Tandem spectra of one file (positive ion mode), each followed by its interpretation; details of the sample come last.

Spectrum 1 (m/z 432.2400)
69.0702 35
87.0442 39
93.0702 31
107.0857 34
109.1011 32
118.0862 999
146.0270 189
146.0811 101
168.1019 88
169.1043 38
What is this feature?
Ranked ion formulas (unconfirmed): C21H38NO6S+ 0.66. The first would be C21H37NO6S as [M+H]+. If C21H38NO6S+: peaks explained: 168.1019 C9H14NO2+, 146.0811 C6H12NO3+, 146.0270 C5H8NO2S+, 118.0862 C5H12NO2+. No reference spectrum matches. Observed at 241 s.

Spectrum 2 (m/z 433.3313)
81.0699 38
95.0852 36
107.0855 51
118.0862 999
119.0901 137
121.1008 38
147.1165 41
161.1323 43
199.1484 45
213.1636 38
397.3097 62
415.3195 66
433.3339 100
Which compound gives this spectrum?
Ion formula probably C27H45O4+. Much of the strong signal is not assigned to this ion. Observed at 242 s.

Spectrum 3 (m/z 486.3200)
70.0653 44 C4H8N+
81.0701 46 C6H9+
95.0855 83 C7H11+
107.0857 56 C8H11+
109.1013 54 C8H13+
119.0856 68 C9H11+
133.1013 66 C10H13+
135.1163 64 C10H15+
145.1015 56 C11H13+
147.1165 184 C11H15+
159.1168 49 C12H15+
161.1322 85 C12H17+
173.1322 78 C13H17+
486.3224 999 C29H44NO5+ (precursor)
Best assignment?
Ion formula probably C29H44NO5+. Observed at 242 s.

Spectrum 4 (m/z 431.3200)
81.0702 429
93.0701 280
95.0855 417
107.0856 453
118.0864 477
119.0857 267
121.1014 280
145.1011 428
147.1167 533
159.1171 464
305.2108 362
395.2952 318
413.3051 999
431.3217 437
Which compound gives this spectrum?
Small ions: 159.1171 C12H15+, 147.1167 C11H15+, 145.1011 C11H13+, 121.1014 C9H13+, 119.0857 C9H11+, 118.0864 C5H12NO2+, 107.0856 C8H11+, 95.0855 C7H11+, 93.0701 C7H9+, 81.0702 C6H9+. Formula: undetermined. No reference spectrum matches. Observed at 246 s.

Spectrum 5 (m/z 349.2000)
71.0493 118 C4H7O+
81.0700 143 C6H9+
95.0856 111 C7H11+
105.0695 84 C8H9+
109.1007 79 C8H13+
145.1014 110 C11H13+
159.1174 89 C12H15+ (C8H14O5 lost)
261.1496 98
267.1752 79 C19H23O+ (CH6O4 lost)
285.1866 87
313.1758 112
331.1901 273 C20H27O4+ (H2O lost)
332.2230 428
349.2002 999 C20H29O5+ (precursor)
Best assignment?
Ion C20H29O5+, likely [M+H]+ of C20H28O5; structure open. Observed at 249 s.

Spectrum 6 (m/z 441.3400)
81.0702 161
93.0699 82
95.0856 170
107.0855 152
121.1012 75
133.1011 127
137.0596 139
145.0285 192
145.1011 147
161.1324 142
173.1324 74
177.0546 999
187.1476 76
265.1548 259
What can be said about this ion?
Small ions: 173.1324 C13H17+, 161.1324 C12H17+, 145.1011 C11H13+, 133.1011 C10H13+, 121.1012 C9H13+, 107.0855 C8H11+, 95.0856 C7H11+, 93.0699 C7H9+, 81.0702 C6H9+. Ranked ion formulas (unconfirmed): C26H49O3S+ 0.17. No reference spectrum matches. Observed at 259 s.

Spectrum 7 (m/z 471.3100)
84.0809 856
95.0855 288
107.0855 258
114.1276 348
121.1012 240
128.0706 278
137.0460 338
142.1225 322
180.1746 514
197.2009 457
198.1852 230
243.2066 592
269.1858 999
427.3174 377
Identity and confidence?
Small ions: 142.1225 C8H16NO+, 137.0460 C5H5N4O+, 128.0706 C6H10NO2+, 121.1012 C9H13+, 114.1276 C7H16N+, 107.0855 C8H11+, 95.0855 C7H11+, 84.0809 C5H10N+. Formula: undetermined. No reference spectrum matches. Observed at 261 s.

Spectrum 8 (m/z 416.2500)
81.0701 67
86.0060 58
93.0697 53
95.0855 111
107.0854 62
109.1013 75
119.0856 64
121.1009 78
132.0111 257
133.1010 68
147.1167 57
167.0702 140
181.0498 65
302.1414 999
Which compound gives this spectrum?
Small ions: 147.1167 C11H15+, 133.1010 C10H13+, 121.1009 C9H13+, 119.0856 C9H11+, 109.1013 C8H13+, 107.0854 C8H11+, 95.0855 C7H11+, 93.0697 C7H9+, 81.0701 C6H9+. Formula: undetermined. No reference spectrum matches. Observed at 263 s.

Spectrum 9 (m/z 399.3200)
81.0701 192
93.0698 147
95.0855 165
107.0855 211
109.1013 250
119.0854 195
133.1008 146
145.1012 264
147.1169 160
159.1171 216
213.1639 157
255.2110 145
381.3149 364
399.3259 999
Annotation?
Small ions: 159.1171 C12H15+, 147.1169 C11H15+, 145.1012 C11H13+, 133.1008 C10H13+, 119.0854 C9H11+, 109.1013 C8H13+, 107.0855 C8H11+, 95.0855 C7H11+, 93.0698 C7H9+, 81.0701 C6H9+. Formula: undetermined. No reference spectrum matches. Observed at 263 s.

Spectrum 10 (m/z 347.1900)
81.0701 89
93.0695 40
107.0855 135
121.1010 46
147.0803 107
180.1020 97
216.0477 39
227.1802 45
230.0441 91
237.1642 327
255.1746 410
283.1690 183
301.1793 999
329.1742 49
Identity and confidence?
Small ions: 107.0855 C8H11+, 81.0701 C6H9+. Formula: undetermined. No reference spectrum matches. Observed at 264 s.

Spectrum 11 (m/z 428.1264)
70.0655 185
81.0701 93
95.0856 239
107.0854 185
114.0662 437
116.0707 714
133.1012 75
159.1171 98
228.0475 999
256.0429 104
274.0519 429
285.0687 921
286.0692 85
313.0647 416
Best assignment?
Small ions: 159.1171 C12H15+, 133.1012 C10H13+, 116.0707 C5H10NO2+, 114.0662 C4H8N3O+, 107.0854 C8H11+, 95.0856 C7H11+, 81.0701 C6H9+, 70.0655 C4H8N+. Ranked ion formulas (unconfirmed): C15H23N3NaO10+ 0.15. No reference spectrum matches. Observed at 264 s.

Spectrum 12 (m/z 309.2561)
81.0700 71 C6H9+
95.0855 70 C7H11+
109.1011 64 C8H13+
135.1168 58 C10H15+ (C13H18 lost)
147.1168 92 C11H15+ (C12H18 lost)
149.1324 58 C11H17+ (C12H16 lost)
159.1169 127 C12H15+ (C11H18 lost)
161.1324 107 C12H17+ (C11H16 lost)
173.1325 57 C13H17+ (C10H16 lost)
185.1325 61 C14H17+ (C9H16 lost)
199.1479 116 C15H19+ (C8H14 lost)
213.1637 103 C16H21+ (C7H12 lost)
253.1947 59 C19H25+ (C4H8 lost)
309.2568 999 C23H33+ (precursor)
What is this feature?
Ion formula probably C23H33+. Another ion of the same compound would help confirm this. Observed at 270 s.

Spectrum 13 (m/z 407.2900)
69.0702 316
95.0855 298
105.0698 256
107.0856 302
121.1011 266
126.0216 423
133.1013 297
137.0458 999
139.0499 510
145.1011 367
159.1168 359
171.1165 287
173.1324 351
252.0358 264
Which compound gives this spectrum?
Small ions: 173.1324 C13H17+, 171.1165 C13H15+, 159.1168 C12H15+, 145.1011 C11H13+, 139.0499 C6H7N2O2+, 137.0458 C5H5N4O+, 133.1013 C10H13+, 121.1011 C9H13+, 107.0856 C8H11+, 105.0698 C8H9+, 95.0855 C7H11+, 69.0702 C5H9+. Formula: undetermined. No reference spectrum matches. Observed at 272 s.

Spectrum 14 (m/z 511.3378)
66.9568 93
67.0545 103 C5H7+
72.0809 158 C4H10N+
123.1168 113 C9H15+
150.0913 999 C9H12NO+
151.0748 92 C9H11O2+
152.9916 81
375.3202 95 C20H43N2O4+ (C7H4O3 lost)
439.2964 635 C27H39N2O3+ (H8O4 lost)
457.3075 930 C27H41N2O4+ (3 H2O lost)
Identity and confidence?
Ion C27H47N2O7+, likely [M+H]+ of C27H46N2O7; structure open. This scan alone may not settle the call. Observed at 274 s.

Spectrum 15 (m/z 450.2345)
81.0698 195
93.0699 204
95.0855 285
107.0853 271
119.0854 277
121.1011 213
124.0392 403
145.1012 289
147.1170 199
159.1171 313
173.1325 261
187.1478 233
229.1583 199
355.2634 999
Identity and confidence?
Small ions: 173.1325 C13H17+, 159.1171 C12H15+, 147.1170 C11H15+, 145.1012 C11H13+, 124.0392 C6H6NO2+, 121.1011 C9H13+, 119.0854 C9H11+, 107.0853 C8H11+, 95.0855 C7H11+, 93.0699 C7H9+, 81.0698 C6H9+. Formula: undetermined. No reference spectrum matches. Observed at 277 s.

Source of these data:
Species: Mus musculus
MS platform: Q Exactive
Study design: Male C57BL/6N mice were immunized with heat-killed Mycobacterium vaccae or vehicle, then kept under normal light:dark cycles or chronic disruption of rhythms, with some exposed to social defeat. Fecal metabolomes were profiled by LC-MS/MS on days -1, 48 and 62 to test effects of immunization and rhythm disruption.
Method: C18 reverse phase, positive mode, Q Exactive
Time: day 48
Setting: chronic disruption of rhythms
Treatment: vehicle (borate-buffered saline)
Strain: C57BL/6N
Material: feces
Latitude and longitude as deposited: 40.10 N, 107.25 W
Social defeat: SHC
Title: ONR Primary - Stool
